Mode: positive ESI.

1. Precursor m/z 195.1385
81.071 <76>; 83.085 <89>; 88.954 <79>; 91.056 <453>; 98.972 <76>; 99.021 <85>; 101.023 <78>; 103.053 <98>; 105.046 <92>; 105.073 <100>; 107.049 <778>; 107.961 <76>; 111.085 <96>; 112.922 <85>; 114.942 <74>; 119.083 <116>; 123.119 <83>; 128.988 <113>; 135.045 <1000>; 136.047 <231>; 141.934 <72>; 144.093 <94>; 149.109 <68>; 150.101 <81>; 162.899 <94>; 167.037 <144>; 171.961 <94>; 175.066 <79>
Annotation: Likely formula C12H18O2 ([M+H]+, ion C12H19O2+). Much of the strong signal is not assigned to this ion. RT 4.1 min.

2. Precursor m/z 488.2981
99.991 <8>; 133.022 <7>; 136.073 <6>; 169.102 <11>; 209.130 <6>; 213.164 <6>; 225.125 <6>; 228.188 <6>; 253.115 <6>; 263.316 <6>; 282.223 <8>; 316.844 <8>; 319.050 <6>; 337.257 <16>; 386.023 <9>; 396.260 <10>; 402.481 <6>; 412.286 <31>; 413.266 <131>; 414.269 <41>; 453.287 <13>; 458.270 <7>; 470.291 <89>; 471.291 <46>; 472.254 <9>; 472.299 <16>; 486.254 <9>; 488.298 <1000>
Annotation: [M+Na]+ of C26H43NO6; a weak lead is glycocholic acid, CC(CCC(=O)NCC(=O)O)C1CCC2C3C(O)CC4CC(O)CCC4(C)C3CC(O)C12C or something close to it. Likely class: Steroids and steroid derivatives. A better scan would help confirm this. Confidence 0.57. RT 4.2 min.
Assigned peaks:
136.073 C6H11NNaO+
169.102 C13H13+
225.125 C14H18NaO+
282.223 C20H28N+
413.266 C24H38NaO4+
470.291 C26H41NNaO5+
488.298 C26H43NNaO6+ (precursor)

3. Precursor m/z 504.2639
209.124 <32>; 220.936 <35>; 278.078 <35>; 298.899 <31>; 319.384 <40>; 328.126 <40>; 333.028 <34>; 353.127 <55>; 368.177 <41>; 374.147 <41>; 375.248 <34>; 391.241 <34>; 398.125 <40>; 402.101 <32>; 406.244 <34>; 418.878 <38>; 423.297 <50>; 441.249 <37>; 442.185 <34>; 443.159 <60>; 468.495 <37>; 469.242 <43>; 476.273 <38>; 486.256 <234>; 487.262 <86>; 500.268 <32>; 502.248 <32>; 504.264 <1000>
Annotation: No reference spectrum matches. No formula scored well. Losses from the precursor: H2O to 486.256, CO to 476.273. RT 4.2 min.

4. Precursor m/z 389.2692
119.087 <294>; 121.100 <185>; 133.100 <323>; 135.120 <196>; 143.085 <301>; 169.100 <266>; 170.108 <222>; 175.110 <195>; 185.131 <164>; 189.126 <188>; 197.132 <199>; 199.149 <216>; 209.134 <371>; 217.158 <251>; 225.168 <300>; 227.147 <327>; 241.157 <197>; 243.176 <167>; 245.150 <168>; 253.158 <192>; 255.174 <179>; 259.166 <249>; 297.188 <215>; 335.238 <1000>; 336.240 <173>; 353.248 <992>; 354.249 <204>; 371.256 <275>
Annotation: Ion formula C24H37O4+; adduct and structure open. RT 4.4 min.

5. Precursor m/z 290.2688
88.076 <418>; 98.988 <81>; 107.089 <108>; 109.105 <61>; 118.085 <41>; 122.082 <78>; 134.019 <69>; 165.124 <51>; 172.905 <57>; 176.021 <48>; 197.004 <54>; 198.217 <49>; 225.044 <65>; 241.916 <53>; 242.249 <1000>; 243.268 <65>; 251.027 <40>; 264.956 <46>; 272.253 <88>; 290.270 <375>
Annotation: Ion formula C16H36NO3+; adduct and structure open. A better scan would help confirm this. Confidence 0.94. RT 4.5 min.
Assigned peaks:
88.076 C4H10NO+
122.082 C4H12NO3+
242.249 C15H32NO+
290.270 C16H36NO3+ (precursor)

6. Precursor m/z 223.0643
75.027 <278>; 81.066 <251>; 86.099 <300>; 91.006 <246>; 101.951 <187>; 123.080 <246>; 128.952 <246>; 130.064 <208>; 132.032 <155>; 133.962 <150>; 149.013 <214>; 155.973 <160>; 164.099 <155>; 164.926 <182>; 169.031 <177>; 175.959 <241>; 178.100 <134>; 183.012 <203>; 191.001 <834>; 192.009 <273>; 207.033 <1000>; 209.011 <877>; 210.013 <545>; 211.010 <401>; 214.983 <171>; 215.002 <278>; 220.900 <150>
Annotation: Best ion formula, uncertain: C9H19S3+. A better scan would help confirm this. Much of the strong signal is not assigned to this ion. RT 4.5 min.

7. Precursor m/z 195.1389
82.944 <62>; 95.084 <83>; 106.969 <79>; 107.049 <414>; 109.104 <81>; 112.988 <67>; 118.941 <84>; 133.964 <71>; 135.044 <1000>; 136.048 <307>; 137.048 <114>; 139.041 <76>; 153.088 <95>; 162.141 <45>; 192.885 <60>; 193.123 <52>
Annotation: Best ion formula, uncertain: C12H19O2+. A better scan would help confirm this. Much of the strong signal is not assigned to this ion. RT 4.7 min.

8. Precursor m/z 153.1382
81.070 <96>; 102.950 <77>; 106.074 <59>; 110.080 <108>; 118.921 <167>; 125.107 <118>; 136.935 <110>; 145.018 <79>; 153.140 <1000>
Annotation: Best ion formula, uncertain: C9H17N2+. RT 4.7 min.

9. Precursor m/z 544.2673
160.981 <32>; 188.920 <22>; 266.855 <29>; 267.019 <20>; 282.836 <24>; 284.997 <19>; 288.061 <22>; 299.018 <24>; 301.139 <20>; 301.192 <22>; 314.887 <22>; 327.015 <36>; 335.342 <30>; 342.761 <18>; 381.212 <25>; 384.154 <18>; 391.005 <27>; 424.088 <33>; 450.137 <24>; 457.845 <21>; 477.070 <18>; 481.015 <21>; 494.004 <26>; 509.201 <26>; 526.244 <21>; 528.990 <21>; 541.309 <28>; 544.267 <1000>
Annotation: Best ion formula, uncertain: C31H39NNaO6+. A better scan would help confirm this. RT 4.8 min.

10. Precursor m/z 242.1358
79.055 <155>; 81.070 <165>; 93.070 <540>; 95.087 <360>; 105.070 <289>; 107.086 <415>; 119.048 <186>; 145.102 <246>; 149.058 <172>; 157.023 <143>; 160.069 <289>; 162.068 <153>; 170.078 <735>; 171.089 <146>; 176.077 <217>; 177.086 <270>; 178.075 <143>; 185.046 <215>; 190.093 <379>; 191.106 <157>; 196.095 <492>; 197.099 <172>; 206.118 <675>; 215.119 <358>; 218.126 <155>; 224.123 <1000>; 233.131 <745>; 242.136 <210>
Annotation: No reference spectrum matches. No formula scored well. Losses from the precursor: C2H6O to 196.095. Small ions: 95.087 C7H11+. RT 4.9 min.

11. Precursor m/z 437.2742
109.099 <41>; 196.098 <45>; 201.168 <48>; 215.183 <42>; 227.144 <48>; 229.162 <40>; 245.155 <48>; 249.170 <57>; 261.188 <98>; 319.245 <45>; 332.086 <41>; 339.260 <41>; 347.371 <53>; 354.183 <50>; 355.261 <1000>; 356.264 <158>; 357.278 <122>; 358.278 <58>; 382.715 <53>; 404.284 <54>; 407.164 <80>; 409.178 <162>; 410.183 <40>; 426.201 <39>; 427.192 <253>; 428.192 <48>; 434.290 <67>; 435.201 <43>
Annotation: Best ion formula, uncertain: C25H41O4S+. A better scan would help confirm this. Confidence 0.76. RT 4.9 min.
Assigned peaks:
201.168 C12H25S+
215.183 C13H27S+
227.144 C16H19O+
229.162 C13H25OS+
245.155 C16H21O2+
355.261 C24H35O2+
357.278 C24H37O2+

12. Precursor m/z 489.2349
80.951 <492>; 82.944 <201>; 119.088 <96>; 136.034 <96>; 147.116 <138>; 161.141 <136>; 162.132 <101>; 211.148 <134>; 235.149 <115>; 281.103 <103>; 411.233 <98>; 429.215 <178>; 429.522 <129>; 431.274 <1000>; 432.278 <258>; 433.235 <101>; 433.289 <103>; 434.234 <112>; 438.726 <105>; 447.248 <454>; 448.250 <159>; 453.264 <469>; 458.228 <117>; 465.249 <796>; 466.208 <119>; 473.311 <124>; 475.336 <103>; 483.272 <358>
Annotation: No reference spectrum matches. No formula scored well. Losses from the precursor: C2H4O2 to 429.215. Small ions: 161.141 C6H17N4O+. RT 4.9 min.

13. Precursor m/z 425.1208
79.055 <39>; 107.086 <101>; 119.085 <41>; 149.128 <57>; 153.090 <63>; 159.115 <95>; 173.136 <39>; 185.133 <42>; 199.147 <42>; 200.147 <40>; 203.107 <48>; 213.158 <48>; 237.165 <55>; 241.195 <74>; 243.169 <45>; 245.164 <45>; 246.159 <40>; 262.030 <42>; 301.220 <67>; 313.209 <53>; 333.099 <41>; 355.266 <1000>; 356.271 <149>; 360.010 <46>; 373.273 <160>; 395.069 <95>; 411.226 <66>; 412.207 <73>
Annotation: Best ion formula, uncertain: C21H22NaO8+. A better scan would help confirm this. Much of the strong signal is not assigned to this ion. RT 4.9 min.

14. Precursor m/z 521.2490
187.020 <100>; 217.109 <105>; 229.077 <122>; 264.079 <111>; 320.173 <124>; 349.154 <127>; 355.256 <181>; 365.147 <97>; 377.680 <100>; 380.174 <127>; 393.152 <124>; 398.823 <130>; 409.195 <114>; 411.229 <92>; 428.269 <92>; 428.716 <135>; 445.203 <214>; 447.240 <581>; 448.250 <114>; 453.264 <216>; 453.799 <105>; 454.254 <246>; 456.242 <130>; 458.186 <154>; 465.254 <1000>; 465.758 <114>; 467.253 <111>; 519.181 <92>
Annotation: Best ion formula, uncertain: C29H38NaO7+. This ion alone may not settle the call. Much of the strong signal is not assigned to this ion. RT 5.0 min.

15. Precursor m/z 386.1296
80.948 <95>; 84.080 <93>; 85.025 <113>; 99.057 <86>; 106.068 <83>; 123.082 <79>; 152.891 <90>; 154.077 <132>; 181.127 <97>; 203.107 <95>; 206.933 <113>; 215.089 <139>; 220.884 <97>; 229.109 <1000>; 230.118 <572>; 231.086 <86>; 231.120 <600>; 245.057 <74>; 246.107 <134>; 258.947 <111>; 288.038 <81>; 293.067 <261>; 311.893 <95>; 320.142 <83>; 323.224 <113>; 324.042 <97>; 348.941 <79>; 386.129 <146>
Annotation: Likely formula C18H19N5O3S ([M+H]+, ion C18H20N5O3S+). Confidence 0.77. RT 5.0 min.
Assigned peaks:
84.080 C5H10N+
106.068 C4H12NS+
123.082 C8H11O+
203.107 C13H15O2+
215.089 C14H15S+
229.109 C12H13N4O+
230.118 C14H16NO2+
231.086 C14H15OS+
231.120 C15H19S+
246.107 C13H16N3S+
293.067 C15H9N4O3+
386.129 C18H20N5O3S+ (precursor)

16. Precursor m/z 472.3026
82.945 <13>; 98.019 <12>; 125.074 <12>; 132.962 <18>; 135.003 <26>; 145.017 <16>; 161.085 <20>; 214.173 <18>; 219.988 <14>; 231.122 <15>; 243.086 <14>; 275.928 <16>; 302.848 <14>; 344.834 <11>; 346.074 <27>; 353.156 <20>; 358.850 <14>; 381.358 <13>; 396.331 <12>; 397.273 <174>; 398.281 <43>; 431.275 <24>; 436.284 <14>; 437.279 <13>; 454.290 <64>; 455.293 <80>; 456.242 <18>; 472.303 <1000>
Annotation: [M+Na]+ of C26H43NO5; a weak lead is glycodeoxycholic acid, CC(CCC(=O)NCC(=O)O)C1CCC2C3CCC4CC(O)CCC4(C)C3CC(O)C12C or something close to it. Likely class: Steroids and steroid derivatives. Confidence 0.58. RT 5.1 min.
Assigned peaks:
397.273 C24H38NaO3+
431.275 C24H40NaO5+
472.303 C26H43NNaO5+ (precursor)
Chance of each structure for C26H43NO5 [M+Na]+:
glycodeoxycholic acid, CC(CCC(=O)NCC(=O)O)C1CCC2C3CCC4CC(O)CCC4(C)C3CC(O)C12C 0.29
CC(CCC(=O)O)C1CCC2C3CCC4CC(OC(=O)CN)CCC4(C)C3CC(O)C12C 0.03
other 0.68

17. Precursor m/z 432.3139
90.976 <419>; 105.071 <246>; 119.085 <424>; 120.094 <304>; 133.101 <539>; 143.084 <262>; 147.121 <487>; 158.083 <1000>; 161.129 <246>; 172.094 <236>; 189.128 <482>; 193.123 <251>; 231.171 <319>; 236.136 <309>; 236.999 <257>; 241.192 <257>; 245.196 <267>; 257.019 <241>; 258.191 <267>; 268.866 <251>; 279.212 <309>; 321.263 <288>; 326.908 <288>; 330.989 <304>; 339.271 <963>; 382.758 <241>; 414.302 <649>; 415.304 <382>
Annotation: Ion formula C26H42NO4+; adduct and structure open. A better scan would help confirm this. RT 5.1 min.

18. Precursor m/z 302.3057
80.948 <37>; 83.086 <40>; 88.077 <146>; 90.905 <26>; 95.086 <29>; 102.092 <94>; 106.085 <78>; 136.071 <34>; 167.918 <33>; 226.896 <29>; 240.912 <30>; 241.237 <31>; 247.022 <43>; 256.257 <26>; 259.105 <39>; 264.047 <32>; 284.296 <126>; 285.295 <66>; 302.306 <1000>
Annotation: Ion formula C18H40NO2+; adduct and structure open. RT 5.1 min.

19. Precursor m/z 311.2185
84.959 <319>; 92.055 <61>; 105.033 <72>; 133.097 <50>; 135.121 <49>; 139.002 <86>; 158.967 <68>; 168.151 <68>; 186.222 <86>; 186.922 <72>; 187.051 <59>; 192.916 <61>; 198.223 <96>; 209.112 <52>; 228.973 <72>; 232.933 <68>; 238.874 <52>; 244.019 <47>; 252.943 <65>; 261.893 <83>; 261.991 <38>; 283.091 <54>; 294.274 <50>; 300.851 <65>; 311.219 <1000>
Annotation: Best ion formula, uncertain: C16H32NaO4+. This ion alone may not settle the call. RT 5.2 min.

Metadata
Acquired on: maXis
Run details: run type: medium control; method: polar C18 reverse phase, positive ESI, maXis Q-ToF; time: 72 h anaerobic incubation; extract: methanol
Data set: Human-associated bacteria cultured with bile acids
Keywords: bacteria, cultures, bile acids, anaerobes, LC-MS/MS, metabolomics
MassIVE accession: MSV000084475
